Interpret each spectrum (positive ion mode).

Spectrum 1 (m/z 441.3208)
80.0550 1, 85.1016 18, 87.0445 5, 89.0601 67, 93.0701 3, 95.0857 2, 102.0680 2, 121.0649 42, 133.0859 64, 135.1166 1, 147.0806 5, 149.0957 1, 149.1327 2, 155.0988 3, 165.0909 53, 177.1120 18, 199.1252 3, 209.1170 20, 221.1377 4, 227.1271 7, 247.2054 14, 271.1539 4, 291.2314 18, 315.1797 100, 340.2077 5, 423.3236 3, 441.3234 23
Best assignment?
Low-mass fragments fit 121.0649 C8H9O+, 89.0601 C4H9O2+, 85.1016 C6H13+. tR 7.2 min.

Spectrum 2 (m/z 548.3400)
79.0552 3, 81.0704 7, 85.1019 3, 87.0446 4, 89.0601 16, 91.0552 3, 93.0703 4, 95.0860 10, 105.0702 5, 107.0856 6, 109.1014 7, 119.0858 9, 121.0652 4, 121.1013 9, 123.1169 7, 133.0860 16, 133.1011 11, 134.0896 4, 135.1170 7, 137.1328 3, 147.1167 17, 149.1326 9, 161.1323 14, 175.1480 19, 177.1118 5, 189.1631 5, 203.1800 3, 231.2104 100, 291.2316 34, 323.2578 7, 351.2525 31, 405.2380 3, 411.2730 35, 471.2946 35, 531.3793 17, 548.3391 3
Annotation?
Low-mass fragments fit 161.1323 C12H17+, 149.1326 C11H17+, 147.1167 C11H15+, 135.1170 C10H15+, 123.1169 C9H15+, 121.1013 C9H13+, 119.0858 C9H11+, 109.1014 C8H13+, 107.0856 C8H11+, 105.0702 C8H9+, 95.0860 C7H11+, 89.0601 C4H9O2+, 81.0704 C6H9+. tR 7.2 min.

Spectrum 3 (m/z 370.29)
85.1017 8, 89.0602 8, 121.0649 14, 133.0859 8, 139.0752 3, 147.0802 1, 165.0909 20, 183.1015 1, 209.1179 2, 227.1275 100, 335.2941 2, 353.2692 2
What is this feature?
Low-mass fragments fit 121.0649 C8H9O+, 89.0602 C4H9O2+, 85.1017 C6H13+. tR 7.2 min.

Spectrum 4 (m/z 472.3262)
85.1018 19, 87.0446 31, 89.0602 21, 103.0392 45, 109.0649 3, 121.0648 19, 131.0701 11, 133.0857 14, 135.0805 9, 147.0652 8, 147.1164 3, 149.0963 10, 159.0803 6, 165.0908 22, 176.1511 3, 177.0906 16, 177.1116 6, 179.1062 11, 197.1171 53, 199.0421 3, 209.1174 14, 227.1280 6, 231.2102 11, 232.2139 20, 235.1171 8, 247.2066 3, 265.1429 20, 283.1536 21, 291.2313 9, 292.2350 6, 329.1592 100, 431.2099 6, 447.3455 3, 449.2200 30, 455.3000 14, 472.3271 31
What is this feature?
Low-mass fragments fit 149.0963 C10H13O+, 147.0652 C6H11O4+, 135.0805 C9H11O+, 131.0701 C6H11O3+, 121.0648 C8H9O+, 103.0392 C4H7O3+, 89.0602 C4H9O2+, 87.0446 C4H7O2+, 85.1018 C6H13+. tR 7.2 min.

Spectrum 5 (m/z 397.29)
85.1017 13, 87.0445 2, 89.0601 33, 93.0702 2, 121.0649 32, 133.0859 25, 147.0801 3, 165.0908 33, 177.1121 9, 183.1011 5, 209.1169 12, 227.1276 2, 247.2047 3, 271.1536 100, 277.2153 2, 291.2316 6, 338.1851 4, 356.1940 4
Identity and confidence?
Low-mass fragments fit 121.0649 C8H9O+, 89.0601 C4H9O2+, 85.1017 C6H13+. tR 7.2 min.

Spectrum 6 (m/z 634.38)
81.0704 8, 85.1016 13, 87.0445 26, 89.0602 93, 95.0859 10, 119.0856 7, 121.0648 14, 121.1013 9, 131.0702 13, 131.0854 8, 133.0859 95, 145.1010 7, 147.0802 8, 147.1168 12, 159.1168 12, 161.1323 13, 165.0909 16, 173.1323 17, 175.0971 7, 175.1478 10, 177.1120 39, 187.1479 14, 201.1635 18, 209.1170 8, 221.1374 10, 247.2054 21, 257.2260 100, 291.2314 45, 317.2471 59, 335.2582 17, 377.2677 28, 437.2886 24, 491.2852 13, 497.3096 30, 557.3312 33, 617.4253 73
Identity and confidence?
Low-mass fragments fit 173.1323 C13H17+, 161.1323 C12H17+, 159.1168 C12H15+, 147.1168 C11H15+, 145.1010 C11H13+, 131.0854 C10H11+, 131.0702 C6H11O3+, 121.1013 C9H13+, 121.0648 C8H9O+, 119.0856 C9H11+, 95.0859 C7H11+, 89.0602 C4H9O2+, 87.0445 C4H7O2+, 85.1016 C6H13+, 81.0704 C6H9+. tR 7.2 min.

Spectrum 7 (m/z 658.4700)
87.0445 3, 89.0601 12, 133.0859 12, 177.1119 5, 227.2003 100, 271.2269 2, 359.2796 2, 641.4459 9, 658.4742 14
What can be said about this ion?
Low-mass fragments fit 89.0601 C4H9O2+. tR 7.2 min.

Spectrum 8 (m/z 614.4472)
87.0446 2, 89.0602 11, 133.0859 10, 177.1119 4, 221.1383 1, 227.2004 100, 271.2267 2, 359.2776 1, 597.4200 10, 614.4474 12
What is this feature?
Low-mass fragments fit 89.0602 C4H9O2+. tR 7.3 min.

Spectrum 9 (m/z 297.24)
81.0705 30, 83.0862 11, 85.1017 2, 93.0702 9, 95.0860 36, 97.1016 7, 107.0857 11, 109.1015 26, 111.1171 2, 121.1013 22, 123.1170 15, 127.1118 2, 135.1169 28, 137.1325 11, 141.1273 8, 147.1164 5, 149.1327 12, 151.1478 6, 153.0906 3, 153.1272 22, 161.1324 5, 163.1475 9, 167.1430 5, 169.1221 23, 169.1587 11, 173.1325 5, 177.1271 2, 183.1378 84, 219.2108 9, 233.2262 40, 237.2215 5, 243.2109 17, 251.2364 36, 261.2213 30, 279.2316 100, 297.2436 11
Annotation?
Low-mass fragments fit 163.1475 C12H19+, 97.1016 C7H13+, 95.0860 C7H11+, 93.0702 C7H9+, 83.0862 C6H11+, 81.0705 C6H9+. tR 7.3 min.

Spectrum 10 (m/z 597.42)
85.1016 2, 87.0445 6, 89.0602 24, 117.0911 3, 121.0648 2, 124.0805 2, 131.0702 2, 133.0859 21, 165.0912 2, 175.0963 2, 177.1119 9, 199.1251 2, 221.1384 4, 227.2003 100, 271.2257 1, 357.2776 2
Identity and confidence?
Low-mass fragments fit 89.0602 C4H9O2+, 87.0445 C4H7O2+. tR 7.3 min.

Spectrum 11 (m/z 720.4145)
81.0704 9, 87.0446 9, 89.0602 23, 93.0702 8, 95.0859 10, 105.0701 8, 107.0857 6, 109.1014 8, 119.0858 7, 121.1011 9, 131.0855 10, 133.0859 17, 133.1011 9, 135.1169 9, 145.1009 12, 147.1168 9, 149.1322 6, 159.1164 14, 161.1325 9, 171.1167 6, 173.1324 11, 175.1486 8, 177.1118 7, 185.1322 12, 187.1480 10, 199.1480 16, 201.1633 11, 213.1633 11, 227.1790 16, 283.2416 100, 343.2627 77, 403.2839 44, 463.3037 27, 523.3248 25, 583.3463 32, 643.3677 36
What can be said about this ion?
Low-mass fragments fit 173.1324 C13H17+, 171.1167 C13H15+, 161.1325 C12H17+, 159.1164 C12H15+, 149.1322 C11H17+, 147.1168 C11H15+, 145.1009 C11H13+, 135.1169 C10H15+, 131.0855 C10H11+, 121.1011 C9H13+, 119.0858 C9H11+, 109.1014 C8H13+, 107.0857 C8H11+, 105.0701 C8H9+, 95.0859 C7H11+, 93.0702 C7H9+, 89.0602 C4H9O2+, 87.0446 C4H7O2+, 81.0704 C6H9+. tR 7.3 min.

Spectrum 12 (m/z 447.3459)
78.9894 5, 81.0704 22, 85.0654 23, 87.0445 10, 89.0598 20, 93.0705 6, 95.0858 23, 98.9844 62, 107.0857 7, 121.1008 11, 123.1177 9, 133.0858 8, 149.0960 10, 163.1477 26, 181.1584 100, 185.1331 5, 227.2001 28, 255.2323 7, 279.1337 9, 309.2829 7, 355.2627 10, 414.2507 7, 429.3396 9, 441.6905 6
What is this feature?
Low-mass fragments fit 163.1477 C12H19+, 149.0960 C10H13O+, 121.1008 C9H13+, 107.0857 C8H11+, 95.0858 C7H11+, 93.0705 C7H9+, 89.0598 C4H9O2+, 87.0445 C4H7O2+, 85.0654 C5H9O+, 81.0704 C6H9+. tR 7.3 min.

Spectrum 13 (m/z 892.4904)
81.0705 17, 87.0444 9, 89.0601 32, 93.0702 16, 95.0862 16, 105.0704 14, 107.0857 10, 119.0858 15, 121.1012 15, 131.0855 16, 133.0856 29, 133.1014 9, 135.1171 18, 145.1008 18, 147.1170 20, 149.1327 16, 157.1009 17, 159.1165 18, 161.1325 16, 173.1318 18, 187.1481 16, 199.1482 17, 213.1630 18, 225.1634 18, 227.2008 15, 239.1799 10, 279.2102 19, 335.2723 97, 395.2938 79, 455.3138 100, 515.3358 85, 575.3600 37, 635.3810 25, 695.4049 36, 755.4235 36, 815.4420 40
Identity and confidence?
Low-mass fragments fit 173.1318 C13H17+, 161.1325 C12H17+, 159.1165 C12H15+, 157.1009 C12H13+, 149.1327 C11H17+, 147.1170 C11H15+, 145.1008 C11H13+, 135.1171 C10H15+, 131.0855 C10H11+, 121.1012 C9H13+, 119.0858 C9H11+, 107.0857 C8H11+, 105.0704 C8H9+, 95.0862 C7H11+, 93.0702 C7H9+, 89.0601 C4H9O2+, 87.0444 C4H7O2+, 81.0705 C6H9+. tR 7.3 min.

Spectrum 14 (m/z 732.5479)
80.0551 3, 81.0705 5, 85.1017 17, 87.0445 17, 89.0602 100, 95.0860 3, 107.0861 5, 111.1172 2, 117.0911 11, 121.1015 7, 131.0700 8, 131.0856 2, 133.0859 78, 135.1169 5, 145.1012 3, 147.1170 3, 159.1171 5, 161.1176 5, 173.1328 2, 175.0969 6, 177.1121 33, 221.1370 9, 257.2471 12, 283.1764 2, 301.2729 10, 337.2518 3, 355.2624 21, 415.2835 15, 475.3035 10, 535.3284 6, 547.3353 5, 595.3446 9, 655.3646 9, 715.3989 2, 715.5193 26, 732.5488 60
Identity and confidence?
Low-mass fragments fit 131.0700 C6H11O3+, 121.1015 C9H13+, 117.0911 C6H13O2+, 89.0602 C4H9O2+, 87.0445 C4H7O2+, 85.1017 C6H13+, 81.0705 C6H9+. tR 7.3 min.

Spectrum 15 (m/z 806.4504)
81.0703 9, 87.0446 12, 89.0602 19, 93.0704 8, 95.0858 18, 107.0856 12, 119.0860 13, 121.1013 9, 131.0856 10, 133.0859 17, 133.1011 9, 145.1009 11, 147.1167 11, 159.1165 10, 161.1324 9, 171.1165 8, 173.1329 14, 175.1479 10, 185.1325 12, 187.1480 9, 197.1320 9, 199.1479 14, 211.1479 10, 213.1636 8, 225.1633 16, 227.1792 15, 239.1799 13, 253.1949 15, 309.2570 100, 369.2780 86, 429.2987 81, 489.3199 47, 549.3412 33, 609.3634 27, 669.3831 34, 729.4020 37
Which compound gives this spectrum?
Low-mass fragments fit 173.1329 C13H17+, 171.1165 C13H15+, 161.1324 C12H17+, 159.1165 C12H15+, 147.1167 C11H15+, 145.1009 C11H13+, 131.0856 C10H11+, 121.1013 C9H13+, 119.0860 C9H11+, 107.0856 C8H11+, 95.0858 C7H11+, 93.0704 C7H9+, 89.0602 C4H9O2+, 87.0446 C4H7O2+, 81.0703 C6H9+. tR 7.3 min.

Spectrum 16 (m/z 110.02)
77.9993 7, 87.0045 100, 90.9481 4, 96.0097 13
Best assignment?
Reads as magnesium adduct ion (MgC2H4N3O+). Confidence 0.92. tR 7.4 min.

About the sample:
Organism: Homo sapiens
Acquired on: Q Exactive
Run details: method: Q Exactive; material: feces
Project: AMG SeedGrant
MassIVE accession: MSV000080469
